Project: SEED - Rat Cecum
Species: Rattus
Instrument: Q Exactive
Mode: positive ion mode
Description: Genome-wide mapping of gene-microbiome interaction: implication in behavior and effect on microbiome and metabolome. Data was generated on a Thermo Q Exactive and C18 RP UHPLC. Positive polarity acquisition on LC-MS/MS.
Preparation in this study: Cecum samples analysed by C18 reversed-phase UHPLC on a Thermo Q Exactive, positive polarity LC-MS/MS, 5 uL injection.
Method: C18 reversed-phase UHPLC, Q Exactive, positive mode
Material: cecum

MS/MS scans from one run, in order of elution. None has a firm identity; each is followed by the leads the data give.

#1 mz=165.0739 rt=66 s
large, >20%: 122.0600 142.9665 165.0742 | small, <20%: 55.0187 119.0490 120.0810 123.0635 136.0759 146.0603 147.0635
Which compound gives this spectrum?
Likely formula C9H9NO2 ([M+H]+, ion C9H10NO2+). The selected precursor is its M+1 isotope peak. (p = 0.76)

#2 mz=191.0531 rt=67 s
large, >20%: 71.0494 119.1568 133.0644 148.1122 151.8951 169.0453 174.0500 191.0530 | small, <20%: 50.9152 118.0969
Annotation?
No annotation.

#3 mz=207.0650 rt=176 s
large, >20%: 84.9596 91.0541 [C7H7+ (C4H4O4 lost)] 119.0491 [C8H7O+ (C3H4O3 lost)] 143.9965 147.0440 [C9H7O2+ (C2H4O2 lost)] 175.0389 [C10H7O3+ (CH4O lost)] 207.0653 [precursor] | small, <20%: 55.9674 102.9700 120.0525 123.0185 125.9864 131.9650 147.0799 149.0593 [C9H9O2+ (C2H2O2 lost)] 184.9683 192.0417 [C10H8O4+•]
What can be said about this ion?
[M+H-H2O]+ of C11H12O5; probably Sinapic acid, COc1cc(C=CC(=O)O)cc(OC)c1O or a near isomer. (p = 0.90).
Possible structures for C11H12O5 [M+H-H2O]+ (probability): Sinapic acid, COc1cc(C=CC(=O)O)cc(OC)c1O, p=0.42; something else, p=0.58
